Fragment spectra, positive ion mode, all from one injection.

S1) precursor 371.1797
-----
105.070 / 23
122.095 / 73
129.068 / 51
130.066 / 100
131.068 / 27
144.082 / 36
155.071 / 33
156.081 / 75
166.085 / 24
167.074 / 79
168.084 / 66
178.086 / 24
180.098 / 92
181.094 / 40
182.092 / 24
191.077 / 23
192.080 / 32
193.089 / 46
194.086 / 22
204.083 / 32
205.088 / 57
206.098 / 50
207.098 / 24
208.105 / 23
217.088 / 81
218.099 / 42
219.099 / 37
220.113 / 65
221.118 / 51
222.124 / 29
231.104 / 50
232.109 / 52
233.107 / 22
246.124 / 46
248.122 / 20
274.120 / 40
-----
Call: Probably not a sample metabolite as such: calcium adduct ion, CaC17H33NO3S+. tR 15.9 min.

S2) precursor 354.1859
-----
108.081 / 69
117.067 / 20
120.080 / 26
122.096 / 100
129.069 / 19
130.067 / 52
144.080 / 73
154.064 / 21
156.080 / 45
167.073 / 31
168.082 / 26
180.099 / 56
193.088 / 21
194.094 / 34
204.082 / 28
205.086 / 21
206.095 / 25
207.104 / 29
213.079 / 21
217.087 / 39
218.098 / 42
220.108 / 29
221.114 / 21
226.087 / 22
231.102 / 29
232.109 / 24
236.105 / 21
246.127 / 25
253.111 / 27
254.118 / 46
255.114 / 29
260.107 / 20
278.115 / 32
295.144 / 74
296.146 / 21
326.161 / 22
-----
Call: By mass alone: 156.080 C11H10N+, 144.080 C10H10N+, 129.069 C10H9+, 122.096 C8H12N+, 120.080 C8H10N+. tR 16.0 min.

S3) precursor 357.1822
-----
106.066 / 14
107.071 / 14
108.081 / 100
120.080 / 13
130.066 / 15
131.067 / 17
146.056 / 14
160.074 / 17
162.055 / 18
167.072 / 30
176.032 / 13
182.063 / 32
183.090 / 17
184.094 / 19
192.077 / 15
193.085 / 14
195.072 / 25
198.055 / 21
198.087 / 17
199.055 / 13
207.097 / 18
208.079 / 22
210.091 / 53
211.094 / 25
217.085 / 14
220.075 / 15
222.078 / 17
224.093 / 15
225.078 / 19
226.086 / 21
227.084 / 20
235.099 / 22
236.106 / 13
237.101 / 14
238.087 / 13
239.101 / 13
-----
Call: By mass alone: 120.080 C8H10N+. tR 15.9 min.

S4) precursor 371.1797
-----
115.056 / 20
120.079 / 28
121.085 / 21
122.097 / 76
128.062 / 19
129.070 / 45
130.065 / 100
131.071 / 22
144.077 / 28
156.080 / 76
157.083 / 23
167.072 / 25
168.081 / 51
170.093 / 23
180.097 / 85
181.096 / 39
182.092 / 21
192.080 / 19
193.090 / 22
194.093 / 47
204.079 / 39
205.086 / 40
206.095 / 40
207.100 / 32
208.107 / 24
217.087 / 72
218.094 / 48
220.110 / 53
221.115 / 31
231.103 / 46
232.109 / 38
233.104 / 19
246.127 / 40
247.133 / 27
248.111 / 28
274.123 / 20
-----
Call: Probably not a sample metabolite as such: calcium adduct ion, CaC17H33NO3S+. tR 15.8 min.

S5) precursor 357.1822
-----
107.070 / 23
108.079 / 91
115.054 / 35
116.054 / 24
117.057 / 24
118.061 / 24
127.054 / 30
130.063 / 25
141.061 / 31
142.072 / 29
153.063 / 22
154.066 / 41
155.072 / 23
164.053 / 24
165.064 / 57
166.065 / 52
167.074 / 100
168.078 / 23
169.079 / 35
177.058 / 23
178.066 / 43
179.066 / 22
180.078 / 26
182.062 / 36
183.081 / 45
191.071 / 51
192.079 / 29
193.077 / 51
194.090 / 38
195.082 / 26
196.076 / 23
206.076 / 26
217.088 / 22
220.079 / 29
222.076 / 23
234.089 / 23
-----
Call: By mass alone: 127.054 C10H7+, 115.054 C9H7+, 107.070 C4H11O3+. tR 15.9 min.

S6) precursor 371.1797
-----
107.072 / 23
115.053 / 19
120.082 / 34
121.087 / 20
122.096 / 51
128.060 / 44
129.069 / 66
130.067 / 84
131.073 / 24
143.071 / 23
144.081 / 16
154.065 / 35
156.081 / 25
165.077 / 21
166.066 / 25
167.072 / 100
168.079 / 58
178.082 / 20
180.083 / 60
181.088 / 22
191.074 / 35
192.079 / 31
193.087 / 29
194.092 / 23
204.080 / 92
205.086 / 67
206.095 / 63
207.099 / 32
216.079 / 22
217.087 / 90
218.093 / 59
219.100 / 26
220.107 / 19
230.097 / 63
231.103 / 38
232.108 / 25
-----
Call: By mass alone: 154.065 C11H8N+, 144.081 C10H10N+, 122.096 C8H12N+. tR 15.8 min.

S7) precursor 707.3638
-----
120.081 / 33 "C8H10N+"
122.097 / 100 "C8H12N+"
123.100 / 27
128.059 / 25
129.069 / 59 "C10H9+"
130.068 / 42 "C6H12NS+"
131.071 / 63
132.076 / 20
144.080 / 26 "C10H10N+"
146.098 / 22
148.075 / 14 "C9H10NO+"
154.063 / 16 "C3H12N3O2S+"
156.081 / 69 "C11H10N+"
157.084 / 15
165.078 / 19 "C9H11NO2+•"
167.074 / 25 "C6H15O3S+"
168.081 / 45 "C12H10N+"
169.082 / 16
180.099 / 72 "C8H12N4O+•"
181.094 / 23
192.081 / 24
193.088 / 28
194.096 / 62
195.101 / 34 "C11H15O3+"
204.080 / 16
205.087 / 22
206.097 / 35
207.103 / 67
208.113 / 23
217.089 / 24 "C10H17O3S+"
218.093 / 31 "C13H14O3+•"
219.100 / 17 "C11H13N3O2+•"
220.110 / 24 "C8H18N3O2S+"
222.122 / 32
231.103 / 27
232.106 / 34 "C12H14N3O2+"
-----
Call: Tentatively Theionbrunonine A, CC=C1CN(C)C2Cc3c([nH]c4ccccc34)C(SC3CC4C(=CC)CN(C)C(Cc5c3[nH]c3ccccc53)C4C(=O)OC)CC1C2C(=O)OC (C42H50N4O4S, [M+H]+). tR 15.9 min.
Possible structures for C42H50N4O4S [M+H]+ (probability): 0.53 Theionbrunonine A, CC=C1CN(C)C2Cc3c([nH]c4ccccc34)C(SC3CC4C(=CC)CN(C)C(Cc5c3[nH]c3ccccc53)C4C(=O)OC)CC1C2C(=O)OC; 0.47 other

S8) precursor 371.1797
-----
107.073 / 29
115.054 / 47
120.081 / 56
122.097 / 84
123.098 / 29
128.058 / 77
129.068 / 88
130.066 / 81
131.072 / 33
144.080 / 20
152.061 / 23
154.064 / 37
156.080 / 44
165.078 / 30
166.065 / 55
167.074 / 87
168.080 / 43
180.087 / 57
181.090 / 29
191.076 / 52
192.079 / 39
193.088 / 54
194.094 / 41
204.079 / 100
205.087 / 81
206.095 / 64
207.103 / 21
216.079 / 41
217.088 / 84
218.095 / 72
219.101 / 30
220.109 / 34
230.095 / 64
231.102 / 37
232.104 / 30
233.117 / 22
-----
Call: By mass alone: 166.065 C12H8N+, 156.080 C11H10N+, 144.080 C10H10N+, 115.054 C9H7+. tR 15.9 min.

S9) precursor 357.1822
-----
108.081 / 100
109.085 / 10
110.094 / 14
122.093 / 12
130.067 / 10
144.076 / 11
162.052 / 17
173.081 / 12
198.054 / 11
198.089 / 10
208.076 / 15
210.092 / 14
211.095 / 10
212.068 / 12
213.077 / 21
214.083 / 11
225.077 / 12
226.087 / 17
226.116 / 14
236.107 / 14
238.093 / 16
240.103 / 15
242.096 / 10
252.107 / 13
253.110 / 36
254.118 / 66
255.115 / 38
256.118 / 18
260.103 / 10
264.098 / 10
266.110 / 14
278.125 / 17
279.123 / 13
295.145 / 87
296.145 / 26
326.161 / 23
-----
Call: By mass alone: 144.076 C5H10N3O2+, 108.081 C7H10N+. tR 15.9 min.

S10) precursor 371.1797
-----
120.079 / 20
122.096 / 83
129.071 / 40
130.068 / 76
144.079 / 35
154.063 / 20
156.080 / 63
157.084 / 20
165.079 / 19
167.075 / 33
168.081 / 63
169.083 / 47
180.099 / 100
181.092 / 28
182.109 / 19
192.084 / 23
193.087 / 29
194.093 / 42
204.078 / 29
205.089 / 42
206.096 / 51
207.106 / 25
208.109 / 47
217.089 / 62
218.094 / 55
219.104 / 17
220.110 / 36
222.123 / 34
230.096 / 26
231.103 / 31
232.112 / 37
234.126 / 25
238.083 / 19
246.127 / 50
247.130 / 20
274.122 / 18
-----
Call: Probably not a sample metabolite as such: calcium adduct ion, CaC17H33NO3S+. tR 15.9 min.

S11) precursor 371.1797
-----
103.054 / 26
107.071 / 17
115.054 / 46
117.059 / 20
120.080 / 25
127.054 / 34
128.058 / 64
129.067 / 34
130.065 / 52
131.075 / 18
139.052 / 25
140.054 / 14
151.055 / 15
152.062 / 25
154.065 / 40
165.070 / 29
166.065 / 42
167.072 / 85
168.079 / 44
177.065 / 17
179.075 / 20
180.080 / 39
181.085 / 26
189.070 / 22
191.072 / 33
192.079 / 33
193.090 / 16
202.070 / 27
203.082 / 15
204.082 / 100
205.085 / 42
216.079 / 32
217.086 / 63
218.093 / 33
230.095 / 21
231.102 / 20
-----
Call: By mass alone: 166.065 C12H8N+, 154.065 C11H8N+, 130.065 C9H8N+, 127.054 C10H7+, 120.080 C8H10N+, 115.054 C9H7+, 103.054 C8H7+. tR 15.9 min.

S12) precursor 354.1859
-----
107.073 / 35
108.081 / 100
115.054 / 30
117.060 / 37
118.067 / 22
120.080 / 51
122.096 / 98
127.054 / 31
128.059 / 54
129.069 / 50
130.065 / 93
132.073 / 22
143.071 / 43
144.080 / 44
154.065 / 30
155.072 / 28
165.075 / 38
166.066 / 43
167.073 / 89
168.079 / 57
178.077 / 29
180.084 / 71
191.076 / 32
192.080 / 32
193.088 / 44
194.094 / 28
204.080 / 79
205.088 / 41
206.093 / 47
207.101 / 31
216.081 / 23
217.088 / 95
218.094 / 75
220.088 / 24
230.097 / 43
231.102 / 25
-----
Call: By mass alone: 144.080 C10H10N+, 130.065 C9H8N+, 129.069 C10H9+, 127.054 C10H7+, 122.096 C8H12N+, 120.080 C8H10N+, 115.054 C9H7+. tR 16.0 min.

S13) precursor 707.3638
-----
122.096 / 67 "C8H12N+"
129.069 / 20 "C10H9+"
130.066 / 46
131.072 / 31 "C9H9N+•"
132.077 / 14
144.079 / 32
146.097 / 21 "C10H12N+"
156.080 / 56 "C11H10N+"
157.085 / 30 "C8H13O3+"
167.076 / 19
168.082 / 16
169.086 / 24 "C9H13O3+"
170.093 / 23
174.094 / 17 "C8H16NOS+"
180.101 / 100 "C10H14NO2+"
181.103 / 32
182.115 / 16 "C8H14N4O+•"
192.080 / 17
194.095 / 66
195.101 / 24
206.107 / 21
207.104 / 43 "C9H19O3S+"
208.107 / 30 "C10H14N3O2+"
217.086 / 14
218.093 / 19 "C11H12N3O2+"
219.098 / 14
222.123 / 51 "C11H16N3O2+"
223.131 / 39 "C13H19O3+"
231.103 / 27
232.108 / 16 "C12H14N3O2+"
234.127 / 18
246.130 / 33 "C15H20NS+"
247.132 / 15
248.136 / 18
305.161 / 19 "C17H23NO4+•"
338.192 / 24 "C22H28NS+"
-----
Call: Tentatively Theionbrunonine A, CC=C1CN(C)C2Cc3c([nH]c4ccccc34)C(SC3CC4C(=CC)CN(C)C(Cc5c3[nH]c3ccccc53)C4C(=O)OC)CC1C2C(=O)OC (C42H50N4O4S, [M+H]+). tR 15.9 min.
Possible structures for C42H50N4O4S [M+H]+ (probability): 0.52 Theionbrunonine A, CC=C1CN(C)C2Cc3c([nH]c4ccccc34)C(SC3CC4C(=CC)CN(C)C(Cc5c3[nH]c3ccccc53)C4C(=O)OC)CC1C2C(=O)OC; 0.48 other

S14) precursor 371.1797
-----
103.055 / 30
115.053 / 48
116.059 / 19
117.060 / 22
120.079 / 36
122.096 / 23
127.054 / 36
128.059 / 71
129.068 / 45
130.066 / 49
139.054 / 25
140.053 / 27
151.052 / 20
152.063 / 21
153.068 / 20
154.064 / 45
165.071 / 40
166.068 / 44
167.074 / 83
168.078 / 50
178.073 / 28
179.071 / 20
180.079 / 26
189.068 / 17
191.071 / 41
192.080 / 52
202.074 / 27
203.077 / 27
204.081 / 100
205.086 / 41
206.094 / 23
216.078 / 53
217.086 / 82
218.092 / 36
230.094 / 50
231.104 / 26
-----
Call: By mass alone: 139.054 C11H7+, 127.054 C10H7+, 122.096 C8H12N+. tR 15.8 min.

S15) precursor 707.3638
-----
120.081 / 22 "C8H10N+"
122.096 / 91 "C8H12N+"
123.099 / 24
128.059 / 22
129.069 / 66 "C10H9+"
130.067 / 76 "C6H12NS+"
131.072 / 70 "C9H9N+•"
132.081 / 21 "C9H10N+"
144.080 / 65 "C10H10N+"
145.081 / 19
156.080 / 78 "C11H10N+"
157.085 / 31
158.092 / 19 "C6H12N3O2+"
165.073 / 22 "C10H13S+"
167.077 / 26
168.079 / 48 "C4H14N3O2S+"
180.098 / 100 "C5H14N3O4+"
181.099 / 41
192.081 / 37
193.090 / 35 "C11H15NS+•"
194.096 / 94
195.101 / 49 "C11H15O3+"
204.082 / 21
205.086 / 31 "C12H13O3+"
206.097 / 45
207.103 / 56
208.108 / 37 "C12H16O3+•"
217.088 / 37 "C10H17O3S+"
218.093 / 60 "C13H14O3+•"
220.110 / 19 "C8H18N3O2S+"
222.126 / 27
231.104 / 39 "C11H19O3S+"
232.110 / 42 "C9H18N3O2S+"
233.111 / 25
246.126 / 23
247.130 / 23 "C13H17N3O2+•"
-----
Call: Tentatively Theionbrunonine A, CC=C1CN(C)C2Cc3c([nH]c4ccccc34)C(SC3CC4C(=CC)CN(C)C(Cc5c3[nH]c3ccccc53)C4C(=O)OC)CC1C2C(=O)OC (C42H50N4O4S, [M+H]+). tR 15.8 min.
Possible structures for C42H50N4O4S [M+H]+ (probability): 0.53 Theionbrunonine A, CC=C1CN(C)C2Cc3c([nH]c4ccccc34)C(SC3CC4C(=CC)CN(C)C(Cc5c3[nH]c3ccccc53)C4C(=O)OC)CC1C2C(=O)OC; 0.47 other

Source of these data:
Organism: Mostuea brunonis
MS platform: Agilent 6530 QTOF
Preparation in this study: Stem alkaloid extract analysed on an Agilent 6530 QTOF.
Extract: alkaloid extract
Method: Agilent 6530 QTOF
Material: stem
Title: Mostuea brunonis stem alkaloid extract
Tags: Alkaloid, sarpagane, Gelsemiaceae
Repository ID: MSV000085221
